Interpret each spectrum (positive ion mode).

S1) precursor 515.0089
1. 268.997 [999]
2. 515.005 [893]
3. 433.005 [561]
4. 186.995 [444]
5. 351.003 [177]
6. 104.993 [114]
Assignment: Likely salt cluster ion: C12H18O12Na7+. Estimated probability 0.92. Retention time: 0.4 min.

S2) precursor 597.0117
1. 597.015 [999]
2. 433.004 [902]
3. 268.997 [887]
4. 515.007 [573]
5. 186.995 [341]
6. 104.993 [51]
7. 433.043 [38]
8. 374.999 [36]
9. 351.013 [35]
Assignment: Likely salt cluster ion: C14H21O14Na8+. Estimated probability 0.87. Retention time: 0.4 min.

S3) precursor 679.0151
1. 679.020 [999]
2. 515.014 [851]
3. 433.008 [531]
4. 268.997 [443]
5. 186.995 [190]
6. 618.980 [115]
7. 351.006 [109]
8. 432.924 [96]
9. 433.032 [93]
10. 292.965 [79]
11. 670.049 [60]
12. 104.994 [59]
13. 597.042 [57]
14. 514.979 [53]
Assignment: Likely salt cluster ion: C16H24O16Na9+. Estimated probability 0.87. Retention time: 0.4 min.

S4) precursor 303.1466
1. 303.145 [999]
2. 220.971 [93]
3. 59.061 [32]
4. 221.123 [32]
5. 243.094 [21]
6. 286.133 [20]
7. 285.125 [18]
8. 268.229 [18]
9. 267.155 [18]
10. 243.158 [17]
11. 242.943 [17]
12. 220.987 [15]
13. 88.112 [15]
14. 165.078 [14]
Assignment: Small ions: 88.112 C5H14N+, 59.061 C2H7N2+. Retention time: 0.4 min.

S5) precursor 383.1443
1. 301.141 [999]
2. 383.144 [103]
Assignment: Tentative composition C20H24NaO6+. Estimated probability 0.67. Retention time: 0.5 min.

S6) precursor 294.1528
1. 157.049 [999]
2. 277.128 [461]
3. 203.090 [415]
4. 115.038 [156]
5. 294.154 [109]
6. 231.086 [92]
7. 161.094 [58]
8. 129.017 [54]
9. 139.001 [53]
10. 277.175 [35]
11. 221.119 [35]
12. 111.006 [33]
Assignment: Tentatively Triethyl citrate, CCOC(=O)CC(O)(CC(=O)OCC)C(=O)OCC or a related isomer (C12H20O7, [M+NH4]+). Estimated probability 0.64. Retention time: 0.5 min.
Possible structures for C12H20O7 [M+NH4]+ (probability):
  Triethyl citrate, CCOC(=O)CC(O)(CC(=O)OCC)C(=O)OCC, p=45%
  CCOC(=O)C1OC(C)(OCC)OC1C(=O)OCC, p=12%
  CCOC(=O)C(O)C1CCC(C(O)C(=O)OCC)O1, p=8%
  triethyl 1-hydroxypropane-1,2,3-tricarboxylate, CCOC(=O)CC(C(=O)OCC)C(O)C(=O)OCC, p=7%
  diethyl 3-hydroxy-3-(2-methoxyacetyl)pentanedioate, CCOC(=O)CC(O)(CC(=O)OCC)C(=O)COC, p=5%
  none of these, p=23%

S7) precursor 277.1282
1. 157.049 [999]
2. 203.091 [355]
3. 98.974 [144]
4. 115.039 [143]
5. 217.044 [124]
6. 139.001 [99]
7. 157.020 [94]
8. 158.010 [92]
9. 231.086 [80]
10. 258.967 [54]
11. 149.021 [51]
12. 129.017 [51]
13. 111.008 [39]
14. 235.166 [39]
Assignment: Likely Triethyl citrate, CCOC(=O)CC(O)(CC(=O)OCC)C(=O)OCC (C12H20O7, [M+H]+). Likely class: Carboxylic acids and derivatives. Estimated probability 0.72. Retention time: 0.5 min.
Possible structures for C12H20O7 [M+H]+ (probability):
  Triethyl citrate, CCOC(=O)CC(O)(CC(=O)OCC)C(=O)OCC, p=72%
  CCOC(=O)C1OC(C)(OCC)OC1C(=O)OCC, p=5%
  diethyl 3-hydroxy-3-(2-methoxyacetyl)pentanedioate, CCOC(=O)CC(O)(CC(=O)OCC)C(=O)COC, p=4%
  none of these, p=19%

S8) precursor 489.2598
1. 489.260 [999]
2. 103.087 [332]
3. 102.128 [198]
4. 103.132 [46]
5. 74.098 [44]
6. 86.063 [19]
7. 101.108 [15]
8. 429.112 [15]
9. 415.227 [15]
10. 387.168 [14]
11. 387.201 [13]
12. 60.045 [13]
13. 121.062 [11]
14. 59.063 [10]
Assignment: Tentative composition C26H37N2O7+. Another ion of the same compound would help confirm this. Estimated probability 0.59. Retention time: 0.6 min.

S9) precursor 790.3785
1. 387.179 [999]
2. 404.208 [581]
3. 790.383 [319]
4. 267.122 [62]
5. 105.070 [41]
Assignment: C44H56NO12+; most likely C22H26O6 as [2M+NH4]+. No structure assigned. Another ion of the same compound would help confirm this. Estimated probability 0.77. Retention time: 0.6 min.

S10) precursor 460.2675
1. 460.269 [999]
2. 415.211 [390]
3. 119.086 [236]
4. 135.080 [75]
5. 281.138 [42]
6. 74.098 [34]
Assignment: Tentative composition C26H38NO6+. Estimated probability 0.59. Retention time: 0.6 min.

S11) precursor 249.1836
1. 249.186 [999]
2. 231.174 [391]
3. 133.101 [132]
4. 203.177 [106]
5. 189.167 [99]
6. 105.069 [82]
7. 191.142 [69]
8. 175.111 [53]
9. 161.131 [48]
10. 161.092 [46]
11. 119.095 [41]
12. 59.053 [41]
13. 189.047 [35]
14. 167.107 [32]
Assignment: C16H25O2+; most likely C16H24O2 as [M+H]+. No structure assigned. This scan alone may not settle the call. Estimated probability 0.73. Retention time: 0.6 min.

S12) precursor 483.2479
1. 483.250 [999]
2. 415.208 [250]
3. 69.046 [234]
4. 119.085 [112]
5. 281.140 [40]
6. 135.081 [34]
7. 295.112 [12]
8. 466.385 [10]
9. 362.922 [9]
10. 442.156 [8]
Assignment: Small ions: 135.081 C9H11O+, 119.085 C9H11+. Retention time: 0.7 min.

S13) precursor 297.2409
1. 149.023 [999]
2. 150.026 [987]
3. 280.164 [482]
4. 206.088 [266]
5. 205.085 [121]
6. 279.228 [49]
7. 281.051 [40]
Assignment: Tentative composition C18H33O3+. This scan alone may not settle the call. Much of the strong signal is not assigned to this ion. Retention time: 0.9 min.

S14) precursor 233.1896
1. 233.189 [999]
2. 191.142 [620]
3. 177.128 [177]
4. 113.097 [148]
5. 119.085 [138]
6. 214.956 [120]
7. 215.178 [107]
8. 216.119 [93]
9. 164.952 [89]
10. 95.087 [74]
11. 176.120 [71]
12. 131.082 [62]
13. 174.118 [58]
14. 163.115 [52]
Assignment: Tentative composition C16H25O+. This spectrum alone may not be enough to confirm it. Estimated probability 0.82. Retention time: 0.9 min.

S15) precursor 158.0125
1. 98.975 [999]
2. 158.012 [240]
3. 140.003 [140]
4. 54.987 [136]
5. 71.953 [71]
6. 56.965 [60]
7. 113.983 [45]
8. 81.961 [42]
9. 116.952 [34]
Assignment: Reads as inorganic or metal-containing ion. Estimated probability 0.80. Retention time: 1.0 min.

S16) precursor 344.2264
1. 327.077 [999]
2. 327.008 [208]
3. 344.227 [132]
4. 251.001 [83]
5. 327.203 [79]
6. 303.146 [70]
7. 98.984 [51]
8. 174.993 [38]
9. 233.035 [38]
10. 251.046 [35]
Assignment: Tentative composition C14H34NO8+. This spectrum alone may not be enough to confirm it. Much of the strong signal is not assigned to this ion. Retention time: 1.0 min.

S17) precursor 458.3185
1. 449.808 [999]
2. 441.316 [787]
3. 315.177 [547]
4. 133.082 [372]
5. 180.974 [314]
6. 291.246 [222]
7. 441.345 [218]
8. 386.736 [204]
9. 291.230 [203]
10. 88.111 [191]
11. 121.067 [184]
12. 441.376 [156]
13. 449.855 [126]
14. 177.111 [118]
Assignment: Small ions: 88.111 C5H14N+. Retention time: 1.1 min.

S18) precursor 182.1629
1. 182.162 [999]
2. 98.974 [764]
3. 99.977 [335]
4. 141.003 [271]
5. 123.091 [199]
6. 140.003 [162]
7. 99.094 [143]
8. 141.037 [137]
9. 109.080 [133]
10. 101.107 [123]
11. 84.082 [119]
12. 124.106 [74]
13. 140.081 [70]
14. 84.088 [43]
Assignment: Small ions: 123.091 C7H11N2+, 101.107 C5H13N2+. Retention time: 1.2 min.

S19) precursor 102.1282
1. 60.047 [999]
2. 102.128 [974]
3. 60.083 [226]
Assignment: Tentative composition C6H16N+. Retention time: 1.2 min.

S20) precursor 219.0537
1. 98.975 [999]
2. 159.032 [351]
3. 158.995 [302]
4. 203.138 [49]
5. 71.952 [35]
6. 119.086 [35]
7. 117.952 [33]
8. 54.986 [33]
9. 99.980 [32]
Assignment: Reads as metal adduct ion. Estimated probability 0.60. Retention time: 1.2 min.

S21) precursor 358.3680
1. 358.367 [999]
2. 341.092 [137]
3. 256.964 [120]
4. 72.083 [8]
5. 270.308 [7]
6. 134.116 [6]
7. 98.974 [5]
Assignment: Tentative composition C22H48NO2+. Retention time: 1.4 min.

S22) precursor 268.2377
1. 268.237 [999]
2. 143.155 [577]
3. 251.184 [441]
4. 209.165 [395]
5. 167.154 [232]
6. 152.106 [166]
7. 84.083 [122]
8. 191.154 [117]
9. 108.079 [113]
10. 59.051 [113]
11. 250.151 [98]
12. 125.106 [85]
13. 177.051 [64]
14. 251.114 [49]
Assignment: Losses from the precursor: C3H9N to 209.165. Small ions: 167.154 C10H19N2+, 125.106 C7H13N2+. Retention time: 1.5 min.

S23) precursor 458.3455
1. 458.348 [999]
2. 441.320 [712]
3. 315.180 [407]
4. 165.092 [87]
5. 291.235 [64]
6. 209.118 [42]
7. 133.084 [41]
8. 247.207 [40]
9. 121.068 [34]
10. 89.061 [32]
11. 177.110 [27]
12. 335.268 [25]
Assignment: Candidate ion formulas, none certain: C25H48NO6+ (score 0.49, explains 46%). Losses from the precursor: NH3 to 441.320. Retention time: 1.5 min.

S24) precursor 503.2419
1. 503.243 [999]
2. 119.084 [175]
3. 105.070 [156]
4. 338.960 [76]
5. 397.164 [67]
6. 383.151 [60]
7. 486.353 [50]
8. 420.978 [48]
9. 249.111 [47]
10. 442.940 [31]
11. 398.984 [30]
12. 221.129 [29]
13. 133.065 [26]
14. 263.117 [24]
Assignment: Small ions: 105.070 C8H9+. Retention time: 1.7 min.

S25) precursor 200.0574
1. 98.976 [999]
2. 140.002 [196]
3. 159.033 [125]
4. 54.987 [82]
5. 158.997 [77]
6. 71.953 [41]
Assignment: Likely calcium adduct ion: CaC7H14NO3+. Estimated probability 0.58. Retention time: 2.2 min.

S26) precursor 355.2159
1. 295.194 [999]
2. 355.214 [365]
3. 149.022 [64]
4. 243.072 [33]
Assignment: Candidate ion formulas, none certain: C17H31N4O2S+ (score 0.31, explains 91%). Losses from the precursor: C2H4O2 to 295.194. Retention time: 2.3 min.

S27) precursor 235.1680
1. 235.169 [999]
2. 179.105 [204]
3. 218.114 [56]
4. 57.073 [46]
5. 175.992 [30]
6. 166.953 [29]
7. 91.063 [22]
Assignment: Tentative composition C15H23O2+. This spectrum alone may not be enough to confirm it. Retention time: 2.4 min.

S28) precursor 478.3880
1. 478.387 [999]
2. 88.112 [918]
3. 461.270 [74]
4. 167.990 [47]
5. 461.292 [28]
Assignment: Tentative composition C29H52NO4+. This scan alone may not settle the call. Estimated probability 0.86. Retention time: 2.5 min.

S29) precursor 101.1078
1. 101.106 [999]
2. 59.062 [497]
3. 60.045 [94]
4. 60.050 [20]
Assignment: Ion formula C5H13N2+; adduct and structure open. This scan alone may not settle the call. Retention time: 2.5 min.

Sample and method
Run details: method: positive mode QTOF lipidomics; run type: standard; material: lipid standard mixture
Title: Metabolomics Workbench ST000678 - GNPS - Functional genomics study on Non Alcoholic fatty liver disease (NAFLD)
